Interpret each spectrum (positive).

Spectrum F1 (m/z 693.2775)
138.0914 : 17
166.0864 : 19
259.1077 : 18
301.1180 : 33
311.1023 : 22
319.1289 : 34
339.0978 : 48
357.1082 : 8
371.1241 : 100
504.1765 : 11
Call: Likely formula C35H40N4O11 ([M+H]+, ion C35H41N4O11+). RT = 170 s.
Annotated peaks: 138.0914 C8H12NO+ | 166.0864 C9H12NO2+ | 259.1077 C14H15N2O3+ | 301.1180 C16H17N2O4+ | 311.1023 C17H15N2O4+ | 319.1289 C16H19N2O5+ | 339.0978 C18H15N2O5+ | 357.1082 C18H17N2O6+ | 371.1241 C19H19N2O6+ | 504.1765 C27H26N3O7+

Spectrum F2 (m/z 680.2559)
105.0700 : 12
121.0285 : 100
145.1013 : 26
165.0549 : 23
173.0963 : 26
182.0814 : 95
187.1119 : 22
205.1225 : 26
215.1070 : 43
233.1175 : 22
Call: Tentative formulas, best first: C32H42NO15+ 0.76. If right, neutral C32H38O15, [M+NH4]+. If C32H42NO15+: fragments: 233.1175 C14H17O3+, 215.1070 C14H15O2+, 205.1225 C13H17O2+, 187.1119 C13H15O+, 182.0814 C9H12NO3+, 173.0963 C12H13O+, 165.0549 C9H9O3+, 145.1013 C11H13+, 121.0285 C7H5O2+, 105.0700 C8H9+. RT = 198 s

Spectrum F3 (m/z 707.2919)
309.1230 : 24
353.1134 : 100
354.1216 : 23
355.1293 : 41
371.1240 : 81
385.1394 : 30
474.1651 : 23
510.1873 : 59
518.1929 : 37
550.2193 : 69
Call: Tentative composition C36H43N4O11+. A better scan would help confirm this. RT = 181 s.
Annotated peaks: 309.1230 C18H17N2O3+ | 353.1134 C19H17N2O5+ | 354.1216 C19H18N2O5+• | 355.1293 C19H19N2O5+ | 371.1240 C19H19N2O6+ | 385.1394 C20H21N2O6+ | 474.1651 C26H24N3O6+ | 510.1873 C26H28N3O8+ | 518.1929 C28H28N3O7+ | 550.2193 C29H32N3O8+

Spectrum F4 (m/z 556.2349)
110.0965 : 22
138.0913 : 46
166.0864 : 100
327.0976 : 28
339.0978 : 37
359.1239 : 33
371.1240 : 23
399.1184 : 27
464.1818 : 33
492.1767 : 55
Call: Low-mass fragments fit 138.0913 C8H12NO+, 110.0965 C7H12N+. RT = 173 s

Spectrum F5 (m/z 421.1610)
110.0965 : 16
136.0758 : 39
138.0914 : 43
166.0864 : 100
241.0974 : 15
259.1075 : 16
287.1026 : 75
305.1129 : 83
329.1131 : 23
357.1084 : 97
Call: Likely formula C20H24N2O8 ([M+H]+, ion C20H25N2O8+). RT = 167 s.
Annotated peaks: 110.0965 C7H12N+ | 136.0758 C8H10NO+ | 138.0914 C8H12NO+ | 166.0864 C9H12NO2+ | 241.0974 C14H13N2O2+ | 259.1075 C14H15N2O3+ | 287.1026 C15H15N2O4+ | 305.1129 C15H17N2O5+ | 329.1131 C17H17N2O5+ (loss of C3H8O3) | 357.1084 C18H17N2O6+ (loss of C2H8O2)

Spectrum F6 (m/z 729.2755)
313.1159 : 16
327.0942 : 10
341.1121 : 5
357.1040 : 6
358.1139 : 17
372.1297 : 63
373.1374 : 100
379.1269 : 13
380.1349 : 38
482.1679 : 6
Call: Tentative composition C36H42N4NaO11+. Another ion of the same compound would help confirm this. RT = 185 s.
Annotated peaks: 313.1159 C15H18N2NaO4+ | 357.1040 C13H17N4O8+ | 358.1139 C15H20NO9+ | 372.1297 C16H22NO9+ | 373.1374 C17H22N2NaO6+ | 379.1269 C19H20N2NaO5+ | 380.1349 C18H22NO8+

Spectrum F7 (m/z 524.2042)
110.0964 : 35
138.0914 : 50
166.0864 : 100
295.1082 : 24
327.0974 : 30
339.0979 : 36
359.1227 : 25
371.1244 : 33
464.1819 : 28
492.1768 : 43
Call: Likely formula C27H29N3O8 ([M+H]+, ion C27H30N3O8+). RT = 171 s.
Annotated peaks: 110.0964 C7H12N+ | 138.0914 C8H12NO+ | 166.0864 C9H12NO2+ | 295.1082 C17H15N2O3+ | 327.0974 C17H15N2O5+ | 339.0979 C18H15N2O5+ | 359.1227 C18H19N2O6+ | 371.1244 C19H19N2O6+ | 464.1819 C25H26N3O6+ (loss of C2H4O2) | 492.1768 C26H26N3O7+ (loss of CH4O)

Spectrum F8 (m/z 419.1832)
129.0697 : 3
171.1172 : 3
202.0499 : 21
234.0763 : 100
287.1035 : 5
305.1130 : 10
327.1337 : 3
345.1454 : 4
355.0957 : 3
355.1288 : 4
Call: Tentative formulas, best first: C21H27N2O7+ 0.11. RT = 191 s

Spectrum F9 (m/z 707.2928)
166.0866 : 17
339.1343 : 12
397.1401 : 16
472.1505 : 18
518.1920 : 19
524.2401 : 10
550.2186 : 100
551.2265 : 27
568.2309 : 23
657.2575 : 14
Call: Likely formula C36H42N4O11 ([M+H]+, ion C36H43N4O11+). RT = 192 s.
Annotated peaks: 166.0866 C9H12NO2+ | 339.1343 C19H19N2O4+ | 397.1401 C21H21N2O6+ | 472.1505 C26H22N3O6+ | 518.1920 C28H28N3O7+ | 524.2401 C28H34N3O7+ | 550.2186 C29H32N3O8+ | 657.2575 C35H37N4O9+ (loss of CH6O2)

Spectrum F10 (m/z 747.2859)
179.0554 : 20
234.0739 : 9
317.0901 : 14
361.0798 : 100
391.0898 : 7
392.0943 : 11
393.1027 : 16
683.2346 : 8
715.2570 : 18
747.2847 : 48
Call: Tentative composition C36H44N4NaO12+. Another ion of the same compound would help confirm this. RT = 170 s.
Annotated peaks: 179.0554 C6H11O6+ | 234.0739 C10H13NNaO4+ | 317.0901 C17H14N2NaO3+ | 361.0798 C18H14N2NaO5+ | 715.2570 C35H40N4NaO11+ (loss of CH4O) | 747.2847 C36H44N4NaO12+ (precursor)

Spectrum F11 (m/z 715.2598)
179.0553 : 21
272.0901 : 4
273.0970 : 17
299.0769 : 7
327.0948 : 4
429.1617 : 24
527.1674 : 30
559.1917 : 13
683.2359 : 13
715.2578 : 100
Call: Tentative composition C35H40N4NaO11+. RT = 196 s.
Annotated peaks: 179.0553 C6H11O6+ | 272.0901 C13H15NNaO4+ | 715.2578 C35H40N4NaO11+ (precursor)

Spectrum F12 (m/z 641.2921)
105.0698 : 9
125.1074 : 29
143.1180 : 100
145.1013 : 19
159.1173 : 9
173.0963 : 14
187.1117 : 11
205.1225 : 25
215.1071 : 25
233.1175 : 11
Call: Tentative formulas, best first: C30H45N2O13+ 0.47. Low-mass fragments fit 159.1173 C12H15+, 145.1013 C11H13+, 143.1180 C7H15N2O+, 125.1074 C7H13N2+, 105.0698 C8H9+. RT = 191 s

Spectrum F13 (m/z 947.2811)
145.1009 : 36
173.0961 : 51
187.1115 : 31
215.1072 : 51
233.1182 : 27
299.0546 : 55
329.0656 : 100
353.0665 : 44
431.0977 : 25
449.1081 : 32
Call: Low-mass fragments fit 145.1009 C11H13+. RT = 184 s

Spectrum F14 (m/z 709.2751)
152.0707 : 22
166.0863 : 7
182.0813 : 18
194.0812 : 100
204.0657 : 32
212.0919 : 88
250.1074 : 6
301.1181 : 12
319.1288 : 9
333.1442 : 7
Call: Tentative formulas, best first: C40H41N2O10+ 0.12. Low-mass fragments fit 152.0707 C8H10NO2+. RT = 195 s

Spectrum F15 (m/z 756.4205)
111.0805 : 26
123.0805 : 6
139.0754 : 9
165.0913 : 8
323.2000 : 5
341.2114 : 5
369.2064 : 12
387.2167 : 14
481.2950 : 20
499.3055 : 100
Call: Likely formula C38H58O14 ([M+NH4]+, ion C38H62NO14+). Class: Steroids and steroid derivatives. RT = 194 s.
Ranked candidates for C38H58O14 [M+NH4]+: CC(=O)OC(C)(C)C=CC(=O)C(C)(O)C1C(O)CC2(C)C3C(O)C=C4C(CC(OC5OC(CO)C(O)C(O)C5O)C(O)C4(C)C)C3(C)C(=O)CC12C (in silico), p=10% | something else, p=90%
Annotated peaks: 111.0805 C7H11O+ | 123.0805 C8H11O+ | 139.0754 C8H11O2+ | 165.0913 C10H13O2+ | 323.2000 C22H27O2+ | 341.2114 C22H29O3+ | 369.2064 C23H29O4+ | 387.2167 C23H31O5+ | 499.3055 C30H43O6+

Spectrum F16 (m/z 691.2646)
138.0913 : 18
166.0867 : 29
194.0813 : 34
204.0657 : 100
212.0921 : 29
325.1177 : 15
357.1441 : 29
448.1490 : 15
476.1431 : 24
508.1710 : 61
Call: Low-mass fragments fit 166.0867 C9H12NO2+, 138.0913 C8H12NO+. RT = 179 s

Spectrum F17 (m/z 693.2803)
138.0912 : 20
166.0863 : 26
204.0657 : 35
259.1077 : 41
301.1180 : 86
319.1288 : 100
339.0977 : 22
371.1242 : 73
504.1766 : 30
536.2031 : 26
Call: Likely formula C35H40N4O11 ([M+H]+, ion C35H41N4O11+). RT = 172 s.
Annotated peaks: 138.0912 C8H12NO+ | 166.0863 C9H12NO2+ | 204.0657 C11H10NO3+ | 259.1077 C14H15N2O3+ | 301.1180 C16H17N2O4+ | 319.1288 C16H19N2O5+ | 339.0977 C18H15N2O5+ | 371.1242 C19H19N2O6+ | 504.1766 C27H26N3O7+ | 536.2031 C28H30N3O8+

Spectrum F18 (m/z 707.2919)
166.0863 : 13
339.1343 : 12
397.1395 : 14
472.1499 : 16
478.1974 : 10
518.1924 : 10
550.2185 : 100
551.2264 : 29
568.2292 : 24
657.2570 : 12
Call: Likely formula C36H42N4O11 ([M+H]+, ion C36H43N4O11+). RT = 174 s.
Annotated peaks: 166.0863 C9H12NO2+ | 339.1343 C19H19N2O4+ | 397.1395 C21H21N2O6+ | 472.1499 C26H22N3O6+ | 478.1974 C26H28N3O6+ | 518.1924 C28H28N3O7+ | 550.2185 C29H32N3O8+ | 568.2292 C29H34N3O9+ | 657.2570 C35H37N4O9+ (loss of CH6O2)

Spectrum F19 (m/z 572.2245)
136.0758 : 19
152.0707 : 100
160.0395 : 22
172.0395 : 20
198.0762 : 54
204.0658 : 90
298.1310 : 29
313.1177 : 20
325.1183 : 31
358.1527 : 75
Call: Tentative formulas, best first: C28H34N3O10+ 0.16. Low-mass fragments fit 152.0707 C8H10NO2+, 136.0758 C8H10NO+. RT = 177 s

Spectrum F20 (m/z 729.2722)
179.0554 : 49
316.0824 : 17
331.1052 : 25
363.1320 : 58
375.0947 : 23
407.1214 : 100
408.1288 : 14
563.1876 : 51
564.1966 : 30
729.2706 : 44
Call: Tentative formulas, best first: C32H45N2O17+ 0.16. RT = 181 s

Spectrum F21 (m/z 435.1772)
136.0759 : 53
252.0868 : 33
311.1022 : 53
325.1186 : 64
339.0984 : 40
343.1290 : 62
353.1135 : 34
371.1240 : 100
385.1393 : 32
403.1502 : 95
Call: Tentative composition C21H27N2O8+. RT = 187 s.
Annotated peaks: 136.0759 C8H10NO+ | 252.0868 C12H14NO5+ | 325.1186 C18H17N2O4+ | 339.0984 C18H15N2O5+ (loss of C3H12O3) | 343.1290 C18H19N2O5+ (loss of C3H8O3) | 353.1135 C19H17N2O5+ (loss of C2H10O3) | 371.1240 C19H19N2O6+ (loss of C2H8O2) | 385.1393 C20H21N2O6+ (loss of CH6O2) | 403.1502 C20H23N2O7+ (loss of CH4O)

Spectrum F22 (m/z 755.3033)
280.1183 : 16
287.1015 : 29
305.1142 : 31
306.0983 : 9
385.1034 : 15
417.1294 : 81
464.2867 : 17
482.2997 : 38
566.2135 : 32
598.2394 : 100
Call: Unassigned. RT = 197 s

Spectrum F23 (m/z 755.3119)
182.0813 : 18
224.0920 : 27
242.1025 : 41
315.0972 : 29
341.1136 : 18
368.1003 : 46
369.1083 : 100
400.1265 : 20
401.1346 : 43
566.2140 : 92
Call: Unknown. RT = 169 s

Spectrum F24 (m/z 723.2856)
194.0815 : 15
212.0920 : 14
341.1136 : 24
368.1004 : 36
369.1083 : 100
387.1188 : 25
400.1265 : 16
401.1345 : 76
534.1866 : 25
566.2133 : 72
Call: No annotation. RT = 175 s

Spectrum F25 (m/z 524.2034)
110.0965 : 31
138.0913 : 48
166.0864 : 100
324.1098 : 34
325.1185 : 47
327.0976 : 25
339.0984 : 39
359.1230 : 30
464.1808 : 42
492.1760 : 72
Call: Likely formula C27H29N3O8 ([M+H]+, ion C27H30N3O8+). RT = 190 s.
Annotated peaks: 110.0965 C7H12N+ | 138.0913 C8H12NO+ | 166.0864 C9H12NO2+ | 324.1098 C18H16N2O4+• | 325.1185 C18H17N2O4+ | 327.0976 C17H15N2O5+ | 339.0984 C18H15N2O5+ | 359.1230 C18H19N2O6+ | 464.1808 C25H26N3O6+ (loss of C2H4O2) | 492.1760 C26H26N3O7+ (loss of CH4O)

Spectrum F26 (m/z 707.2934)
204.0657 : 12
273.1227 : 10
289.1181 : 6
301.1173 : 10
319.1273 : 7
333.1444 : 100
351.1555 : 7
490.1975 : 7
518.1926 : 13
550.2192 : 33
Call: Likely formula C36H42N4O11 ([M+H]+, ion C36H43N4O11+). A better scan would help confirm this. RT = 186 s.
Annotated peaks: 204.0657 C11H10NO3+ | 273.1227 C15H17N2O3+ | 289.1181 C15H17N2O4+ | 301.1173 C16H17N2O4+ | 333.1444 C17H21N2O5+ | 351.1555 C17H23N2O6+ | 490.1975 C27H28N3O6+ | 518.1926 C28H28N3O7+ | 550.2192 C29H32N3O8+

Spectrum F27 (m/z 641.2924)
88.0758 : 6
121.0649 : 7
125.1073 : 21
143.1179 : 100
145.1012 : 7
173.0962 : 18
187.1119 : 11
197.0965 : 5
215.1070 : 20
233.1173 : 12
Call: Tentative formulas, best first: C30H45N2O13+ 0.43. Low-mass fragments fit 145.1012 C11H13+, 143.1179 C7H15N2O+, 125.1073 C7H13N2+, 121.0649 C8H9O+, 88.0758 C4H10NO+. RT = 196 s

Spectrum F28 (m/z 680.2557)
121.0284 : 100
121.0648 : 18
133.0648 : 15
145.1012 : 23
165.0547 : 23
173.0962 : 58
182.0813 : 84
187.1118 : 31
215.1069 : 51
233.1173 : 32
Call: Tentative formulas, best first: C32H42NO15+ 0.76. If right, neutral C32H38O15, [M+NH4]+. If C32H42NO15+: fragment formulas: 233.1173 C14H17O3+, 215.1069 C14H15O2+, 187.1118 C13H15O+, 182.0813 C9H12NO3+, 173.0962 C12H13O+, 165.0547 C9H9O3+, 145.1012 C11H13+, 133.0648 C9H9O+, 121.0648 C8H9O+, 121.0284 C7H5O2+. RT = 190 s

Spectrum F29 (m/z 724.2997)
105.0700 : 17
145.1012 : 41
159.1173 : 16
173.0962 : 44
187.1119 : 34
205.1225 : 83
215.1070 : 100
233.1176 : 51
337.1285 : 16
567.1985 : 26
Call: Tentative composition C31H50NO18+. RT = 186 s.
Annotated peaks: 105.0700 C8H9+ | 145.1012 C11H13+ | 159.1173 C12H15+ | 173.0962 C12H13O+ | 187.1119 C13H15O+ | 205.1225 C13H17O2+ | 215.1070 C14H15O2+ | 233.1176 C14H17O3+ | 337.1285 C17H21O7+

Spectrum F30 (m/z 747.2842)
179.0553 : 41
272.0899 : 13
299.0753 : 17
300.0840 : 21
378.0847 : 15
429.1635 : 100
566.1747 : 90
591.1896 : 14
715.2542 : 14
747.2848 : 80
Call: Tentative composition C37H47O16+. Another ion of the same compound would help confirm this. RT = 188 s

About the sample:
Species: Cucumis melo
Mass spectrometer: Q Exactive
Material: leaf 5
Treatment: uninoculated control
Title: bacterized plants
